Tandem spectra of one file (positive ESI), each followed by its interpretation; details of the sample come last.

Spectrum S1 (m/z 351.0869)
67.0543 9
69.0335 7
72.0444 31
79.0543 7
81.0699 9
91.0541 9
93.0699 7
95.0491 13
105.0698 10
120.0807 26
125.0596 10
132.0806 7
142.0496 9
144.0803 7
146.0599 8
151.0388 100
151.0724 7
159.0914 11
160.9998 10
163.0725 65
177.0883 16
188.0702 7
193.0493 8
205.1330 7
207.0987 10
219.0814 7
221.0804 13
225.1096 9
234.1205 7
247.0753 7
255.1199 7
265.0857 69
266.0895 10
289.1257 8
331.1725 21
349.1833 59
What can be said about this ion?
Mass differences fit C3H2O3 to 265.0857. Fragments with one fitting formula: 159.0914 C10H11N2+, 144.0803 C10H10N+, 142.0496 C6H8NO3+, 132.0806 C9H10N+, 120.0807 C8H10N+, 105.0698 C8H9+, 93.0699 C7H9+, 91.0541 C7H7+, 81.0699 C6H9+, 79.0543 C6H7+, 72.0444 C3H6NO+, 67.0543 C5H7+. Commonly read as 120.0807 (phenylalanine immonium), though other structures fit. RT 205 s.

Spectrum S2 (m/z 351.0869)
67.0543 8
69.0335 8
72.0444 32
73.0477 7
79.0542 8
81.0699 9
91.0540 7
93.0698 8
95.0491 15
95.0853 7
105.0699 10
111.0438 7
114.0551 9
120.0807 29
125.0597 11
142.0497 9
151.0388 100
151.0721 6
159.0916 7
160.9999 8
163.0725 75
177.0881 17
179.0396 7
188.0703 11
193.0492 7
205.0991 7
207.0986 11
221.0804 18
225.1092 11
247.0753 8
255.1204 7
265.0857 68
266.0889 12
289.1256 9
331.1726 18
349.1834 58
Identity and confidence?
Mass differences fit C3H2O3 to 265.0857. Fragments with one fitting formula: 159.0916 C10H11N2+, 142.0497 C6H8NO3+, 125.0597 C7H9O2+, 120.0807 C8H10N+, 114.0551 C5H8NO2+, 105.0699 C8H9+, 95.0853 C7H11+, 93.0698 C7H9+, 91.0540 C7H7+, 81.0699 C6H9+, 79.0542 C6H7+, 72.0444 C3H6NO+, 67.0543 C5H7+. Commonly read as 120.0807 (phenylalanine immonium), though other structures fit. Tentative formulas, best first: C13H15N6O4S+, score 0.08. RT 205 s.

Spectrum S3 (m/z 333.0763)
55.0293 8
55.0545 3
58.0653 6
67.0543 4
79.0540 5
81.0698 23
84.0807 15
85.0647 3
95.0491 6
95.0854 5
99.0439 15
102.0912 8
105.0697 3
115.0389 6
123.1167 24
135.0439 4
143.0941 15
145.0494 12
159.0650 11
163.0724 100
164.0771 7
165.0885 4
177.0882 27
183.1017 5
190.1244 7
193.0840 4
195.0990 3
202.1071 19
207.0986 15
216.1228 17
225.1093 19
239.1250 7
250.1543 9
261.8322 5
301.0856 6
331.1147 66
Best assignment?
Fragments with one fitting formula: 123.1167 C9H15+, 115.0389 C5H7O3+, 95.0854 C7H11+, 84.0807 C5H10N+, 81.0698 C6H9+, 58.0653 C3H8N+, 55.0293 C2H3N2+. RT 205 s.

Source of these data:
Acquired on: Q Exactive
Sample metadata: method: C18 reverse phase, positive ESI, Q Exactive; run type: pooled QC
Data set: Chemical and Genetic Fungal Diversity
MassIVE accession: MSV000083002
